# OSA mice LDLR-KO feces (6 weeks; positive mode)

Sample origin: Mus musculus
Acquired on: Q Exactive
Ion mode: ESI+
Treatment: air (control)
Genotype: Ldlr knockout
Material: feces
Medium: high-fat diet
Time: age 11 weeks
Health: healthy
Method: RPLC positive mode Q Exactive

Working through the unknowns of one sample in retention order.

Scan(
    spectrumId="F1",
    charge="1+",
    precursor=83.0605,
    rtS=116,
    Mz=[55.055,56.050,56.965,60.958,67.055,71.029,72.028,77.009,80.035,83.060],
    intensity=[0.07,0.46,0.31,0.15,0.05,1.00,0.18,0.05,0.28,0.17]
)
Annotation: Ion formula C4H7N2+; adduct and structure open. This scan alone may not settle the call. Some main peaks are unassigned, so the spectrum may be mixed.

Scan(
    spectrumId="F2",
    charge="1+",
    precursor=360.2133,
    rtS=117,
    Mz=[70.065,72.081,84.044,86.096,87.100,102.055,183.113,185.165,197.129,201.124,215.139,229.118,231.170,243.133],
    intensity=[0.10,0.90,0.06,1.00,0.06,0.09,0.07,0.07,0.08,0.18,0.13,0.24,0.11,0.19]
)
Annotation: Likely formula C16H29N3O6 ([M+H]+, ion C16H30N3O6+). (p = 1.00).
Peak formulas, by exact mass: 70.065 C4H8N+ | 72.081 C4H10N+ | 84.044 C4H6NO+ | 86.096 C5H12N+ | 102.055 C4H8NO2+ | 183.113 C9H15N2O2+ | 185.165 C10H21N2O+ | 197.129 C10H17N2O2+ | 201.124 C9H17N2O3+ | 215.139 C10H19N2O3+ | 229.118 C10H17N2O4+ | 231.170 C11H23N2O3+ | 243.133 C11H19N2O4+
Possible structures for C16H29N3O6 [M+H]+ (probability): Val-Glu-Ile, CCC(C)C(NC(=O)C(CCC(=O)O)NC(=O)C(N)C(C)C)C(=O)O, p=7% | Glu-Val-Ile, CCC(C)C(NC(=O)C(NC(=O)C(N)CCC(=O)O)C(C)C)C(=O)O, p=3% | something else, p=90%

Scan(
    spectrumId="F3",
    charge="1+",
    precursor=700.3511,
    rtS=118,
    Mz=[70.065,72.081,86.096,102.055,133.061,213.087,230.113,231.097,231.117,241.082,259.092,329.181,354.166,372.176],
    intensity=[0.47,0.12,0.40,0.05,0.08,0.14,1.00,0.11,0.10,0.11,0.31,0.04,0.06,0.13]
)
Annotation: Likely formula C30H49N7O12 ([M+H]+, ion C30H50N7O12+). Class: Carboxylic acids and derivatives. This scan alone may not settle the call. (p = 0.88).
Peak formulas, by exact mass: 70.065 C4H8N+ | 72.081 C4H10N+ | 86.096 C5H12N+ | 102.055 C4H8NO2+ | 133.061 C4H9N2O3+
Possible structures for C30H49N7O12 [M+H]+ (probability): CCC(C)C(NC(=O)C(CCC(=O)O)NC(=O)C(N)CCC(=O)O)C(=O)NC(C(=O)N1CCCC1C(=O)NC(CC(N)=O)C(=O)O)C(C)C, p=43% | something else, p=57%

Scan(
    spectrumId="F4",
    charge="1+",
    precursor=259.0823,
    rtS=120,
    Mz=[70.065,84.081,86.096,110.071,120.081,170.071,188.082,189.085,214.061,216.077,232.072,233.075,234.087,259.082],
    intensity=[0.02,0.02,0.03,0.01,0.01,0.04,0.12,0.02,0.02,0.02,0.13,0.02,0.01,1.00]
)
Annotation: Likely formula C12H10N4O3 ([M+H]+, ion C12H11N4O3+). Class: Pteridines and derivatives. (p = 0.85).
Peak formulas, by exact mass: 170.071 C10H8N3+ | 188.082 C10H10N3O+ | 214.061 C11H8N3O2+ | 216.077 C11H10N3O2+ | 232.072 C11H10N3O3+ | 259.082 precursor
Possible structures for C12H10N4O3 [M+H]+ (probability): 11-hydroxylumichrome, Cc1cc2nc3[nH]c(=O)[nH]c(=O)c3nc2cc1CO, p=17% | 8-methoxy-7-methyl-1H-benzo[g]pteridine-2,4-dione, COc1cc2nc3[nH]c(=O)[nH]c(=O)c3nc2cc1C, p=4% | 8-(hydroxymethyl)-7-methyl-1H-benzo[g]pteridine-2,4-dione, Cc1cc2nc3c(=O)[nH]c(=O)nc-3[nH]c2cc1CO (in silico), p=3% | something else, p=76%

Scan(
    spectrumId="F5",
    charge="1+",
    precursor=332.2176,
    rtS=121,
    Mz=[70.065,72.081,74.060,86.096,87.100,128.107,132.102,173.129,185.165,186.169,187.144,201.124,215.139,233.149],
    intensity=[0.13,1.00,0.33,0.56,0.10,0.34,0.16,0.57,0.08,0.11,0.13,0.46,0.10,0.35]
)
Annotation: Likely formula C15H29N3O5 ([M+H]+, ion C15H30N3O5+). Class: Polypeptides. (p = 0.97).
Peak formulas, by exact mass: 70.065 C4H8N+ | 72.081 C4H10N+ | 74.060 C3H8NO+ | 86.096 C5H12N+ | 128.107 C7H14NO+ | 132.102 C6H14NO2+ | 173.129 C8H17N2O2+ | 185.165 C10H21N2O+ | 187.144 C9H19N2O2+ | 201.124 C9H17N2O3+ | 215.139 C10H19N2O3+ | 233.149 C10H21N2O4+
Possible structures for C15H29N3O5 [M+H]+ (probability): Leu-Thr-Val, CC(C)CC(N)C(=O)NC(C(=O)NC(C(=O)O)C(C)C)C(C)O, p=7% | Val-Thr-Leu, CC(C)CC(NC(=O)C(NC(=O)C(N)C(C)C)C(C)O)C(=O)O, p=7% | something else, p=86%

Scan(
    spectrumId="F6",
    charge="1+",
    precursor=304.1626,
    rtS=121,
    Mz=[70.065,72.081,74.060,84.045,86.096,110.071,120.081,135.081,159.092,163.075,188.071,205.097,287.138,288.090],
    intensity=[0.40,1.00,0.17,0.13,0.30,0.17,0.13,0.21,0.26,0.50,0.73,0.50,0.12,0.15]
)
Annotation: [M+H]+ of C16H21N3O3; a weak lead is Val-trp, CC(C)C(N)C(=O)NC(Cc1c[nH]c2ccccc12)C(=O)O or something close to it. (p = 0.69).
Peak formulas, by exact mass: 70.065 C4H8N+ | 72.081 C4H10N+ | 74.060 C3H8NO+ | 84.045 C4H6NO+ | 86.096 C5H12N+ | 110.071 C5H8N3+ | 120.081 C8H10N+ | 135.081 C9H11O+ | 159.092 C10H11N2+ | 163.075 C10H11O2+ | 188.071 C11H10NO2+ | 205.097 C11H13N2O2+ | 287.138 C16H19N2O3+

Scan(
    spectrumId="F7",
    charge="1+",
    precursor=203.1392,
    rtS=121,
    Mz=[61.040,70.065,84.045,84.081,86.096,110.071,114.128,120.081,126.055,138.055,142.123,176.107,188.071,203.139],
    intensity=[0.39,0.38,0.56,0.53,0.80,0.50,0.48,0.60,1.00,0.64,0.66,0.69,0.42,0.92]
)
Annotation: Ion formula probably C9H19N2O3+. (p = 0.50).
Peak formulas, by exact mass: 70.065 C4H8N+ | 84.045 C4H6NO+ | 84.081 C5H10N+ | 86.096 C5H12N+ | 114.128 C7H16N+ | 120.081 C8H10N+ | 126.055 C6H8NO2+ | 142.123 C8H16NO+ | 203.139 precursor

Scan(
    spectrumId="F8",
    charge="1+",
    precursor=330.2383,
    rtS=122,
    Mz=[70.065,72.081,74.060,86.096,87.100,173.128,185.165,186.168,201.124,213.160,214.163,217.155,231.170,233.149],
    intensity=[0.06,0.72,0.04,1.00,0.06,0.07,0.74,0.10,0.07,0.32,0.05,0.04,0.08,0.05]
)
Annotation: Likely formula C16H31N3O4 ([M+H]+, ion C16H32N3O4+). (p = 0.99).
Peak formulas, by exact mass: 70.065 C4H8N+ | 72.081 C4H10N+ | 86.096 C5H12N+ | 173.128 C8H17N2O2+ | 185.165 C10H21N2O+ | 201.124 C9H17N2O3+ | 213.160 C11H21N2O2+ | 217.155 C10H21N2O3+ | 231.170 C11H23N2O3+ | 233.149 C10H21N2O4+
Possible structures for C16H31N3O4 [M+H]+ (probability): Leu-Val-Val, CC(C)CC(N)C(=O)NC(C(=O)NC(C(=O)O)C(C)C)C(C)C, p=11% | Ile-Val-Val, CCC(C)C(N)C(=O)NC(C(=O)NC(C(=O)O)C(C)C)C(C)C, p=5% | Val-Ile-Val, CCC(C)C(NC(=O)C(N)C(C)C)C(=O)NC(C(=O)O)C(C)C, p=5% | Val-Leu-Val, CC(C)CC(NC(=O)C(N)C(C)C)C(=O)NC(C(=O)O)C(C)C, p=3% | something else, p=76%

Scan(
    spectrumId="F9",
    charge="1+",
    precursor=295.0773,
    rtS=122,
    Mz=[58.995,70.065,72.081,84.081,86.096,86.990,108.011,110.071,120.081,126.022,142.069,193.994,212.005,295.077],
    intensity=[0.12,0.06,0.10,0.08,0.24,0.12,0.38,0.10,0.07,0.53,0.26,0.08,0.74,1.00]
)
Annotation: Likely formula C10H18N2O4S2 ([M+H]+, ion C10H19N2O4S2+). Class: Carboxylic acids and derivatives. (p = 0.81).
Peak formulas, by exact mass: 58.995 C2H3S+ | 70.065 C4H8N+ | 72.081 C4H10N+ | 84.081 C5H10N+ | 86.096 C5H12N+ | 86.990 C3H3OS+ | 108.011 C2H6NO2S+ | 120.081 C8H10N+ | 126.022 C2H8NO3S+ | 142.069 C7H12NS+ | 193.994 C5H8NO3S2+ | 212.005 C5H10NO4S2+ | 295.077 precursor
Possible structures for C10H18N2O4S2 [M+H]+ (probability): CCC(C)C1=NC(C(=O)NCCS(=O)(=O)O)CS1, p=48% | something else, p=52%

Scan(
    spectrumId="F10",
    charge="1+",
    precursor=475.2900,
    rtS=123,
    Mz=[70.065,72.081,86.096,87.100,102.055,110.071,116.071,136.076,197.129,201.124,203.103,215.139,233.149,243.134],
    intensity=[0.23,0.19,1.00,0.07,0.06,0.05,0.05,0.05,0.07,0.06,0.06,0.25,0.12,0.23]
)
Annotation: Ion formula probably C25H39N4O5+. The call may need more than this one scan. (p = 0.52).
Peak formulas, by exact mass: 70.065 C4H8N+ | 72.081 C4H10N+ | 86.096 C5H12N+ | 102.055 C4H8NO2+ | 110.071 C5H8N3+ | 116.071 C5H10NO2+ | 136.076 C8H10NO+ | 197.129 C10H17N2O2+ | 201.124 C9H17N2O3+ | 203.103 C8H15N2O4+ | 215.139 C10H19N2O3+ | 233.149 C10H21N2O4+ | 243.134 C11H19N2O4+

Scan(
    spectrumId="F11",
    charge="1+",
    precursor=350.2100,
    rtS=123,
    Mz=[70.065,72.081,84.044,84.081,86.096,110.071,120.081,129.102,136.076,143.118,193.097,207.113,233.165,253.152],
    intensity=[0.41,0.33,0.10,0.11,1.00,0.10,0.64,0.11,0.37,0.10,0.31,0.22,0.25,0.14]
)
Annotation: Likely formula C18H27N3O4 ([M+H]+, ion C18H28N3O4+). (p = 0.99).
Peak formulas, by exact mass: 70.065 C4H8N+ | 72.081 C4H10N+ | 84.044 C4H6NO+ | 84.081 C5H10N+ | 86.096 C5H12N+ | 110.071 C5H8N3+ | 120.081 C8H10N+ | 129.102 C6H13N2O+ | 136.076 C8H10NO+ | 143.118 C7H15N2O+ | 193.097 C10H13N2O2+ | 207.113 C11H15N2O2+ | 233.165 C14H21N2O+
Possible structures for C18H27N3O4 [M+H]+ (probability): Leu-Ala-Phe, CC(C)CC(N)C(=O)NC(C)C(=O)NC(Cc1ccccc1)C(=O)O, p=10% | Ile-Ala-Phe, CCC(C)C(N)C(=O)NC(C)C(=O)NC(Cc1ccccc1)C(=O)O, p=3% | something else, p=87%

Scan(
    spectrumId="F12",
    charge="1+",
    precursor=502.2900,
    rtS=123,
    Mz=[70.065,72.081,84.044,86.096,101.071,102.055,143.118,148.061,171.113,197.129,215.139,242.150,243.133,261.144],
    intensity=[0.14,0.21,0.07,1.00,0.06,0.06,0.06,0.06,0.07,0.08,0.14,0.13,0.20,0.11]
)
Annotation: Ion formula probably C22H40N5O8+. (p = 0.68).
Peak formulas, by exact mass: 70.065 C4H8N+ | 72.081 C4H10N+ | 84.044 C4H6NO+ | 86.096 C5H12N+ | 101.071 C4H9N2O+ | 102.055 C4H8NO2+ | 143.118 C7H15N2O+ | 171.113 C8H15N2O2+ | 197.129 C10H17N2O2+ | 215.139 C10H19N2O3+ | 242.150 C11H20N3O3+ | 243.133 C11H19N2O4+ | 261.144 C11H21N2O5+

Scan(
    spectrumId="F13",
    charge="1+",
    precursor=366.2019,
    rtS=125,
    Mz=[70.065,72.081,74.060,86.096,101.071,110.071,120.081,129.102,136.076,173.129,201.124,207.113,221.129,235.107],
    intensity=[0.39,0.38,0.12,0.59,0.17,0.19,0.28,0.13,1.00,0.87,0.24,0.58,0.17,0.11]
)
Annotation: [M+H]+ of C18H27N3O5; a weak lead is Ala-Tyr-Ile, CCC(C)C(NC(=O)C(Cc1ccc(O)cc1)NC(=O)C(C)N)C(=O)O or something close to it. (p = 0.52).
Peak formulas, by exact mass: 70.065 C4H8N+ | 72.081 C4H10N+ | 74.060 C3H8NO+ | 86.096 C5H12N+ | 101.071 C4H9N2O+ | 110.071 C5H8N3+ | 120.081 C8H10N+ | 129.102 C6H13N2O+ | 136.076 C8H10NO+ | 173.129 C8H17N2O2+ | 201.124 C9H17N2O3+ | 207.113 C11H15N2O2+ | 221.129 C12H17N2O2+ | 235.107 C12H15N2O3+

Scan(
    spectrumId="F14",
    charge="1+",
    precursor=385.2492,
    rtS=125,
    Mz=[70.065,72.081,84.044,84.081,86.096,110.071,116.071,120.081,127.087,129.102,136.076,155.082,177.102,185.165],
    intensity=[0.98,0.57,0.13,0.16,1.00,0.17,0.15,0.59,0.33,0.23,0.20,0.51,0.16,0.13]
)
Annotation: Low-mass fragments fit 120.081 C8H10N+, 116.071 C5H10NO2+, 86.096 C5H12N+, 84.081 C5H10N+, 84.044 C4H6NO+, 72.081 C4H10N+, 70.065 C4H8N+. Formula candidates: C23H33N2O3+ (93% of fragment height). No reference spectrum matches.

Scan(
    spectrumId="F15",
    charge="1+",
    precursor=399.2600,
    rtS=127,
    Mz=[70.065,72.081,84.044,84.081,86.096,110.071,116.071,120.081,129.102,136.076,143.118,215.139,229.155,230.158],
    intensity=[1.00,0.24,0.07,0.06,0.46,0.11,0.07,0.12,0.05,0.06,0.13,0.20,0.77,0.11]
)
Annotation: [M+H]+ of C19H34N4O5; a weak lead is CCC(C)C(NC(=O)C1CCCN1C(=O)C(NC(=O)C(C)N)C(C)C)C(=O)O or something close to it. Class: Polypeptides. (p = 0.52).
Peak formulas, by exact mass: 70.065 C4H8N+ | 72.081 C4H10N+ | 84.044 C4H6NO+ | 84.081 C5H10N+ | 86.096 C5H12N+ | 110.071 C5H8N3+ | 116.071 C5H10NO2+ | 120.081 C8H10N+ | 129.102 C6H13N2O+ | 136.076 C8H10NO+ | 143.118 C7H15N2O+ | 215.139 C10H19N2O3+ | 229.155 C11H21N2O3+
Possible structures for C19H34N4O5 [M+H]+ (probability): CCC(C)C(NC(=O)C1CCCN1C(=O)C(NC(=O)C(C)N)C(C)C)C(=O)O, p=12% | CCC(C)C(NC(=O)C1CCCN1C(=O)C(C)NC(=O)C(N)C(C)C)C(=O)O (in silico), p=4% | something else, p=84%

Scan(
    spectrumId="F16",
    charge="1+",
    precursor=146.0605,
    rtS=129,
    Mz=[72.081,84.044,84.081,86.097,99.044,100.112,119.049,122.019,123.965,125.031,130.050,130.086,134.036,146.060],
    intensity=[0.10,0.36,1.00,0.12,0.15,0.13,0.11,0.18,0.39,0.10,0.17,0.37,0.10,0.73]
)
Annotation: Ion formula probably C9H8NO+. Some main peaks are unassigned, so the spectrum may be mixed.

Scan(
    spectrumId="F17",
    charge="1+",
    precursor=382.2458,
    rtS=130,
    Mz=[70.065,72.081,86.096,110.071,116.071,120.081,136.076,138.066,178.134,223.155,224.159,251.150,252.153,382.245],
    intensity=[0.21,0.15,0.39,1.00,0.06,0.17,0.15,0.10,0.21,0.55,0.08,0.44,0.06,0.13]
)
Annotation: [M+H]+ of C18H31N5O4; a weak lead is CCC(C)C(NC(=O)C(Cc1cnc[nH]1)NC(=O)C(N)CC(C)C)C(=O)O or something close to it. Class: Polypeptides. (p = 0.52).
Peak formulas, by exact mass: 70.065 C4H8N+ | 72.081 C4H10N+ | 86.096 C5H12N+ | 110.071 C5H8N3+ | 116.071 C5H10NO2+ | 120.081 C8H10N+ | 136.076 C8H10NO+ | 138.066 C6H8N3O+ | 178.134 C10H16N3+ | 223.155 C11H19N4O+ | 251.150 C12H19N4O2+ | 382.245 precursor

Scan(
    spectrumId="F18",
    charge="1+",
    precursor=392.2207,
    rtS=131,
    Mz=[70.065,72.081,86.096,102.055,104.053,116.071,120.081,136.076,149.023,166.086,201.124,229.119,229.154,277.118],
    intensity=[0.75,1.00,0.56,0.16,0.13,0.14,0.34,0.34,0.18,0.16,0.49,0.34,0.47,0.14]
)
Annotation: Likely formula C20H29N3O5 ([M+H]+, ion C20H30N3O5+). (p = 0.90).
Peak formulas, by exact mass: 70.065 C4H8N+ | 72.081 C4H10N+ | 86.096 C5H12N+ | 102.055 C4H8NO2+ | 116.071 C5H10NO2+ | 120.081 C8H10N+ | 136.076 C8H10NO+ | 149.023 C8H5O3+ | 166.086 C9H12NO2+ | 201.124 C9H17N2O3+ | 229.119 C10H17N2O4+ | 229.154 C11H21N2O3+ | 277.118 C14H17N2O4+
Possible structures for C20H29N3O5 [M+H]+ (probability): Leu-Pro-Tyr, CC(C)CC(N)C(=O)N1CCCC1C(=O)NC(Cc1ccc(O)cc1)C(=O)O, p=6% | Ile-Pro-Tyr, CCC(C)C(N)C(=O)N1CCCC1C(=O)NC(Cc1ccc(O)cc1)C(=O)O, p=3% | Leu-Tyr-Pro, CC(C)CC(N)C(=O)NC(Cc1ccc(O)cc1)C(=O)N1CCCC1C(=O)O, p=3% | something else, p=88%

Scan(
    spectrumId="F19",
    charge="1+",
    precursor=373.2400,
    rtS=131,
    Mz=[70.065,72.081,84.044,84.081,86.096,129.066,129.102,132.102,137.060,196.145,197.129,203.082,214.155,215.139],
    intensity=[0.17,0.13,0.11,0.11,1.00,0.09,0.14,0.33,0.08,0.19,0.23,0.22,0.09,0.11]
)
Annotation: Low-mass fragments fit 86.096 C5H12N+, 84.081 C5H10N+, 84.044 C4H6NO+, 72.081 C4H10N+, 70.065 C4H8N+. No formula scored well. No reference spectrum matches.

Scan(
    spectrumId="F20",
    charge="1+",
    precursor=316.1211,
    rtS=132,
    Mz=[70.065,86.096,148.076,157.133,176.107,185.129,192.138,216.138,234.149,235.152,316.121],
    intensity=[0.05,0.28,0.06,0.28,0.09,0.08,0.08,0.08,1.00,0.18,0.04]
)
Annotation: Ion formula probably C14H22NO5S+. (p = 0.58).
Peak formulas, by exact mass: 70.065 C4H8N+ | 86.096 C5H12N+ | 148.076 C9H10NO+ | 176.107 C11H14NO+ | 192.138 C12H18NO+ | 216.138 C14H18NO+ | 234.149 C14H20NO2+ | 316.121 precursor

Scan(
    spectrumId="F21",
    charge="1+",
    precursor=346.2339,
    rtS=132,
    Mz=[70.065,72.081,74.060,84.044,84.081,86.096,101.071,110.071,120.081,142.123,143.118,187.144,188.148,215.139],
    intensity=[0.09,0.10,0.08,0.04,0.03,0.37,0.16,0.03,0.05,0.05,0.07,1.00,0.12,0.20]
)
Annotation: [M+H]+ of C16H31N3O5; a weak lead is Thr-Leu-Ile, CCC(C)C(NC(=O)C(CC(C)C)NC(=O)C(N)C(C)O)C(=O)O or something close to it. Class: Polypeptides. (p = 0.52).
Peak formulas, by exact mass: 70.065 C4H8N+ | 72.081 C4H10N+ | 74.060 C3H8NO+ | 86.096 C5H12N+ | 101.071 C4H9N2O+ | 120.081 C8H10N+ | 142.123 C8H16NO+ | 143.118 C7H15N2O+ | 187.144 C9H19N2O2+ | 215.139 C10H19N2O3+
Possible structures for C16H31N3O5 [M+H]+ (probability): Thr-Ile-Ile, CCC(C)C(NC(=O)C(NC(=O)C(N)C(C)O)C(C)CC)C(=O)O, p=13% | Thr-Ile-Leu, CCC(C)C(NC(=O)C(N)C(C)O)C(=O)NC(CC(C)C)C(=O)O, p=7% | Thr-Leu-Ile, CCC(C)C(NC(=O)C(CC(C)C)NC(=O)C(N)C(C)O)C(=O)O, p=5% | something else, p=75%

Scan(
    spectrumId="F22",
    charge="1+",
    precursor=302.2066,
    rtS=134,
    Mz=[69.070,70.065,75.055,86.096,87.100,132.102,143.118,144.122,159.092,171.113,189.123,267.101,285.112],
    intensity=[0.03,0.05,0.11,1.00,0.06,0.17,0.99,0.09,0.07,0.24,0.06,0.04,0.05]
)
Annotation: [M+H]+ of C14H27N3O4; a weak lead is Gly-Leu-Ile, CCC(C)C(NC(=O)C(CC(C)C)NC(=O)CN)C(=O)O or something close to it. (p = 0.50).
Peak formulas, by exact mass: 70.065 C4H8N+ | 75.055 C2H7N2O+ | 86.096 C5H12N+ | 132.102 C6H14NO2+ | 143.118 C7H15N2O+ | 159.092 C10H11N2+ | 171.113 C8H15N2O2+ | 189.123 C8H17N2O3+
Possible structures for C14H27N3O4 [M+H]+ (probability): Gly-Ile-Ile, CCC(C)C(NC(=O)C(NC(=O)CN)C(C)CC)C(=O)O, p=17% | Gly-Leu-Ile, CCC(C)C(NC(=O)C(CC(C)C)NC(=O)CN)C(=O)O, p=5% | Gly-Ile-Leu, CCC(C)C(NC(=O)CN)C(=O)NC(CC(C)C)C(=O)O, p=4% | something else, p=74%

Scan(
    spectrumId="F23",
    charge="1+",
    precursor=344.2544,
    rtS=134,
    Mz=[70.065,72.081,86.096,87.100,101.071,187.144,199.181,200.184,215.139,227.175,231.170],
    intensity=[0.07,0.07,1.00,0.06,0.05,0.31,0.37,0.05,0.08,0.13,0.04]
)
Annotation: [M+H]+ of C17H33N3O4; a weak lead is Leu-Ile-Val, CCC(C)C(NC(=O)C(N)CC(C)C)C(=O)NC(C(=O)O)C(C)C or something close to it. (p = 0.52).
Peak formulas, by exact mass: 70.065 C4H8N+ | 72.081 C4H10N+ | 86.096 C5H12N+ | 101.071 C4H9N2O+ | 187.144 C9H19N2O2+ | 199.181 C11H23N2O+ | 215.139 C10H19N2O3+ | 227.175 C12H23N2O2+ | 231.170 C11H23N2O3+
Possible structures for C17H33N3O4 [M+H]+ (probability): Leu-Leu-Val, CC(C)CC(N)C(=O)NC(CC(C)C)C(=O)NC(C(=O)O)C(C)C, p=5% | Ile-Leu-Val, CCC(C)C(N)C(=O)NC(CC(C)C)C(=O)NC(C(=O)O)C(C)C, p=3% | Leu-Ile-Val, CCC(C)C(NC(=O)C(N)CC(C)C)C(=O)NC(C(=O)O)C(C)C, p=3% | something else, p=89%

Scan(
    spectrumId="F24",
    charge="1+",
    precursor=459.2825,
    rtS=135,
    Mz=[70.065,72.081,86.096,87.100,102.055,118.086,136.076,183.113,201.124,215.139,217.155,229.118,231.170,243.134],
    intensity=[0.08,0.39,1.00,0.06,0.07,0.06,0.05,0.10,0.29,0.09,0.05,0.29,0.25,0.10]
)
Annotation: Ion formula probably C21H39N4O7+. (p = 0.70).
Peak formulas, by exact mass: 70.065 C4H8N+ | 72.081 C4H10N+ | 86.096 C5H12N+ | 102.055 C4H8NO2+ | 118.086 C5H12NO2+ | 136.076 C8H10NO+ | 183.113 C9H15N2O2+ | 201.124 C9H17N2O3+ | 215.139 C10H19N2O3+ | 217.155 C10H21N2O3+ | 229.118 C10H17N2O4+ | 231.170 C11H23N2O3+ | 243.134 C11H19N2O4+

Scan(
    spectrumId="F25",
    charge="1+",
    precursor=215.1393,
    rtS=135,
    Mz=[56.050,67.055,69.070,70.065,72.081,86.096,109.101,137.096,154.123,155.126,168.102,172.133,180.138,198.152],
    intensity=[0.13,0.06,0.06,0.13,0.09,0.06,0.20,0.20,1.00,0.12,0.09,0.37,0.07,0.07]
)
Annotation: [M+H]+ of C10H18N2O3, probably Dethiobiotin, CC1NC(=O)NC1CCCCCC(=O)O. (p = 0.76).
Peak formulas, by exact mass: 56.050 C3H6N+ | 67.055 C5H7+ | 69.070 C5H9+ | 70.065 C4H8N+ | 72.081 C4H10N+ | 86.096 C5H12N+ | 109.101 C8H13+ | 137.096 C9H13O+ | 154.123 C9H16NO+ | 168.102 C9H14NO2+ | 172.133 C9H18NO2+
Possible structures for C10H18N2O3 [M+H]+ (probability): Dethiobiotin, CC1NC(=O)NC1CCCCCC(=O)O, p=76% | something else, p=24%

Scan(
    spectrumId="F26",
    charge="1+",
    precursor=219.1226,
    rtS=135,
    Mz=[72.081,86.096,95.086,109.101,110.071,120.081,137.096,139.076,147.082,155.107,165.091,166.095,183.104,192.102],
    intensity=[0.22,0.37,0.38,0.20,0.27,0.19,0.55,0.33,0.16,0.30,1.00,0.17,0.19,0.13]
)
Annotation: Neutral losses: 3 H2O to 165.091, CH2O2 + H2O to 155.107. Low-mass fragments fit 120.081 C8H10N+, 109.101 C8H13+, 95.086 C7H11+, 86.096 C5H12N+, 72.081 C4H10N+. Formula candidates: C11H15N4O+ (77% of fragment height). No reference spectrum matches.

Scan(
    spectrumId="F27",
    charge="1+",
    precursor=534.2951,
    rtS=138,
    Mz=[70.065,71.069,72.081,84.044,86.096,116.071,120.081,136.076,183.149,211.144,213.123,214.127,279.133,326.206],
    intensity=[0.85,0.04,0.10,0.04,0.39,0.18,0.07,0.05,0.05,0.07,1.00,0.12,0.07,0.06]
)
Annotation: Low-mass fragments fit 120.081 C8H10N+, 116.071 C5H10NO2+, 86.096 C5H12N+, 72.081 C4H10N+, 70.065 C4H8N+. No formula scored well. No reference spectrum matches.

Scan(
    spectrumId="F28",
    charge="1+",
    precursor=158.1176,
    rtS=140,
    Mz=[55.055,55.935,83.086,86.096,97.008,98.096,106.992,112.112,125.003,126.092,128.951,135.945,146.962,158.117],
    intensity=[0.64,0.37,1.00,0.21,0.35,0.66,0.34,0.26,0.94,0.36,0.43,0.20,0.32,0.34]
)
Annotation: Likely formula C8H15NO2 ([M+H]+, ion C8H16NO2+).

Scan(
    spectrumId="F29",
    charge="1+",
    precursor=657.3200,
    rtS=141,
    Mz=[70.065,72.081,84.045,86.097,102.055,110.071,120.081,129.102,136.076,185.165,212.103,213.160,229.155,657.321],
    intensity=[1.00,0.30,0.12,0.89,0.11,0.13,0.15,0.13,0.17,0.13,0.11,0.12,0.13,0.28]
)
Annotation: Likely formula C30H46N6O9 ([M+Na]+, ion C30H46N6NaO9+). Another ion of the same compound would help confirm this. (p = 0.72).
Peak formulas, by exact mass: 70.065 C4H8N+ | 72.081 C4H10N+ | 84.045 C4H6NO+ | 86.097 C5H12N+ | 102.055 C4H8NO2+ | 110.071 C5H8N3+ | 120.081 C8H10N+ | 129.102 C6H13N2O+ | 136.076 C8H10NO+ | 185.165 C10H21N2O+ | 213.160 C11H21N2O2+ | 657.321 precursor
